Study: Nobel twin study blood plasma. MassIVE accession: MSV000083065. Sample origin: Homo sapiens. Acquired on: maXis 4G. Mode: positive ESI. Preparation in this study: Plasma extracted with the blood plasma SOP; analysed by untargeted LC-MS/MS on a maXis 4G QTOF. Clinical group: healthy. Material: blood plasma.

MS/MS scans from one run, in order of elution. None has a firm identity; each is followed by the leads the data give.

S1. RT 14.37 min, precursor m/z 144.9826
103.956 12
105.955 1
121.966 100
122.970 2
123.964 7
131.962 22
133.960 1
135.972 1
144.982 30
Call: Reads as inorganic or metal-containing ion. A better scan would help confirm this.

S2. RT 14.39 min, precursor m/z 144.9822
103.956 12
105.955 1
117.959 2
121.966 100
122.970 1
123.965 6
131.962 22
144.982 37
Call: Reads as inorganic or metal-containing ion. A better scan would help confirm this.

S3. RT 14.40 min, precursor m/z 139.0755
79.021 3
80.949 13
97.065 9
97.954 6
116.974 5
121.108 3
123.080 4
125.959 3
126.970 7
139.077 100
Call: Ion C8H11O2+, likely [M+H]+ of C8H10O2; structure open.

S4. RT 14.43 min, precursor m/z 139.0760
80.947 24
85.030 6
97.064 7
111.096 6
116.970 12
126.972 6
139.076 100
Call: Ion formula probably C8H11O2+.

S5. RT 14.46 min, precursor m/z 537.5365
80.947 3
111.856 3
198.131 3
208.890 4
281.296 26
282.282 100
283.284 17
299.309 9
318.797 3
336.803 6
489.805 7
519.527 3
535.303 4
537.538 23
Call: Ion formula probably C34H69N2O2+. A better scan would help confirm this.

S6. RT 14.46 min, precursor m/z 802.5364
86.096 14 C5H12N+
105.069 3
124.999 8
146.982 35 C2H5NaO4P+
164.989 4
184.074 100
185.077 7
225.038 6
335.149 3
371.096 4
743.463 5 C41H69NaO8P+ (C3H9N lost)
747.503 8
748.513 3
802.528 9 C44H78NNaO8P+ (precursor)
Call: Ion formula probably C44H78NNaO8P+.

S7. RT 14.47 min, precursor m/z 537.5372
80.946 2
82.942 2
208.891 2
281.293 26 C18H37N2+
282.280 100 C18H36NO+
283.284 20
284.285 2
299.306 14 C18H39N2O+
300.307 5
310.307 4
431.712 2
477.282 2
489.813 2
537.537 61 C34H69N2O2+ (precursor)
Call: Ion C34H69N2O2+, likely [M+H]+ of C34H68N2O2; structure open. A better scan would help confirm this.
Ranked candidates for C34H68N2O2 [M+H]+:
N-[2-(hexadecanoylamino)ethyl]hexadecanamide, CCCCCCCCCCCCCCCC(=O)NCCNC(=O)CCCCCCCCCCCCCCC, p=25%
2-hexyl-N-[2-(2-hexyldecanoylamino)ethyl]decanamide, CCCCCCCCC(CCCCCC)C(=O)NCCNC(=O)C(CCCCCC)CCCCCCCC, p=4%
not listed, p=71%

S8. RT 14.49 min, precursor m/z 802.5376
86.095 5
125.001 11
137.057 3
146.981 26 C2H5NaO4P+
163.013 3
166.062 3
184.073 100
185.078 11
598.464 2
603.550 4
619.478 8
625.518 5
743.452 3
802.530 16 C44H78NNaO8P+ (precursor)
Call: Ion formula probably C44H78NNaO8P+.

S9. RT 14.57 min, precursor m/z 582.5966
80.947 5
110.071 6 C5H8N3+
150.953 5
190.903 8
215.095 5
233.152 7
237.109 6
281.296 16 C18H37N2+
282.278 100 C18H36NO+
283.285 37
299.309 18
436.813 5
537.536 68 C34H69N2O2+ (C2H7N lost)
538.542 29
Call: Likely N-[2-(hexadecanoylamino)ethyl]octadecanamide, CCCCCCCCCCCCCCCCCC(=O)NCCNC(=O)CCCCCCCCCCCCCCC or a close isomer (C36H72N2O2, [M+NH4]+).
Ranked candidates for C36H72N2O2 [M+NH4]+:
N-[2-(hexadecanoylamino)ethyl]octadecanamide, CCCCCCCCCCCCCCCCCC(=O)NCCNC(=O)CCCCCCCCCCCCCCC, p=70%
not listed, p=30%

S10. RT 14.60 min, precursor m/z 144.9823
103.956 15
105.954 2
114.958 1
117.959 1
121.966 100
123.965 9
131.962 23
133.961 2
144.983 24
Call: Reads as inorganic or metal-containing ion.

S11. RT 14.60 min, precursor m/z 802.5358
86.096 15 C5H12N+
124.999 12
146.982 53 C2H5NaO4P+
184.074 100
185.076 7
603.536 8
619.470 16
620.471 10
623.511 6 C36H73NaO4P+
625.518 11
743.480 8
744.467 7
749.506 7
802.536 79 C44H78NNaO8P+ (precursor)
Call: Ion formula probably C44H78NNaO8P+.

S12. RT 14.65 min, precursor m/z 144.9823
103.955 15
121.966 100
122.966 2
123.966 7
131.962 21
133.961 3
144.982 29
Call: Reads as inorganic or metal-containing ion. A better scan would help confirm this.

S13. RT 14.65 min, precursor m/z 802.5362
86.097 22 C5H12N+
124.999 10
131.084 5
146.983 53 C2H5NaO4P+
184.074 97
598.491 5 C33H70NNaO4P+
603.536 9
619.473 32
620.477 17
623.503 6
625.522 7 C41H69O4+
743.469 13
744.467 6
802.536 100 C44H78NNaO8P+ (precursor)
Call: Ion formula probably C44H78NNaO8P+.

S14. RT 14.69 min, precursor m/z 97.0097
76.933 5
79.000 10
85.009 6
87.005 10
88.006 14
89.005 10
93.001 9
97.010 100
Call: Ion formula probably C2H3F2O2+.

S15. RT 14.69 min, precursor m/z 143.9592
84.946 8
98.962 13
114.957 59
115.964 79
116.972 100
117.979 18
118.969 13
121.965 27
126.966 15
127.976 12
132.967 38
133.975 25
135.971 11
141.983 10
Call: Reads as inorganic or metal-containing ion.

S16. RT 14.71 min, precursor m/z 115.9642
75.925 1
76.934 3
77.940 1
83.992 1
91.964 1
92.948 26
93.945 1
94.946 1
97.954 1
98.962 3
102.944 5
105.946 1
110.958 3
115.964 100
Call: Reads as inorganic or metal-containing ion.

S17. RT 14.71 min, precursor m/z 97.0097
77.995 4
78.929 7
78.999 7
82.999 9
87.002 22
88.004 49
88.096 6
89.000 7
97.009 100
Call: Ion formula probably C2H3F2O2+. A better scan would help confirm this.

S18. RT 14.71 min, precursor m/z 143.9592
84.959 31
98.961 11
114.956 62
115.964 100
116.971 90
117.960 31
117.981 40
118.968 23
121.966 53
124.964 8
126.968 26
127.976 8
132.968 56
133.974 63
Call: Reads as inorganic or metal-containing ion.

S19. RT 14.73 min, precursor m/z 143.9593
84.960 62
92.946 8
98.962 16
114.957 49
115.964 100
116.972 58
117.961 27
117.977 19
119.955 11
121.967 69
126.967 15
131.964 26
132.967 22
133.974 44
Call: Reads as inorganic or metal-containing ion.

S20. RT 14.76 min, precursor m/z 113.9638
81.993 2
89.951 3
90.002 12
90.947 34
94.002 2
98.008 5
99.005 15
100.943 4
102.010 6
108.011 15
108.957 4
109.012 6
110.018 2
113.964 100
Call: Reads as iron adduct ion (FeC2H4NO+). A better scan would help confirm this.

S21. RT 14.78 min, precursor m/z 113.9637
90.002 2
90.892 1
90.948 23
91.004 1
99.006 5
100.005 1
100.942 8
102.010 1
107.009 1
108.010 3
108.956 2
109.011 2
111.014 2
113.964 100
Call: Reads as inorganic or metal-containing ion.

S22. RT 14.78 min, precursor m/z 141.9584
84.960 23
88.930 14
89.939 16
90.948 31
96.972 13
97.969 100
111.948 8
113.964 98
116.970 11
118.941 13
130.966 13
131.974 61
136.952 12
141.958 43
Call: Reads as inorganic or metal-containing ion.

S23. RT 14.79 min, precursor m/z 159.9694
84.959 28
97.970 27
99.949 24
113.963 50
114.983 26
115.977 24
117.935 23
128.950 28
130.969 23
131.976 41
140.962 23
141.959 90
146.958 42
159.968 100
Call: Precursor loses H2O to 141.959, CH2O2 to 113.963, C2H4O2 to 99.949. No formula scored well. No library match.

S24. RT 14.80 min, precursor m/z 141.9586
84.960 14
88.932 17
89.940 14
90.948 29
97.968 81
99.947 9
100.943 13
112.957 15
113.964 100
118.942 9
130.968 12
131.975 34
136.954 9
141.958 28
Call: Reads as inorganic or metal-containing ion.

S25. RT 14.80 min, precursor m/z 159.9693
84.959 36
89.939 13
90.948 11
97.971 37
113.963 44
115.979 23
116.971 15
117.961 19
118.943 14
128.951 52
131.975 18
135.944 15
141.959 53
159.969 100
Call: Ion formula probably C4H2NO4S+. A better scan would help confirm this.

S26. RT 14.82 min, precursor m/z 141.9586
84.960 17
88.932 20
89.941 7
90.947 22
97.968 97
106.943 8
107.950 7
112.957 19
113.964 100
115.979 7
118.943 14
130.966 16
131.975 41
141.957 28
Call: Reads as inorganic or metal-containing ion.

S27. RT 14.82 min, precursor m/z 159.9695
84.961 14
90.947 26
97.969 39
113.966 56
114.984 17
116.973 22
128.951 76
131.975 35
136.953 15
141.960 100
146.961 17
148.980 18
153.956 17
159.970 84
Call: Ion formula probably C4H2NO4S+.

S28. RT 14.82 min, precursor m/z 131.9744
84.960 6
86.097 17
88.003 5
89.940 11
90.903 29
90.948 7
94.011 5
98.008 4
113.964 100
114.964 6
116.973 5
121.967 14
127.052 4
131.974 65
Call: Reads as inorganic or metal-containing ion.

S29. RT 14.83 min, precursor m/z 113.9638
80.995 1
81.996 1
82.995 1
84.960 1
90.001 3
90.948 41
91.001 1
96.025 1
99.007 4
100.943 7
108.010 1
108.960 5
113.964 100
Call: Reads as inorganic or metal-containing ion.
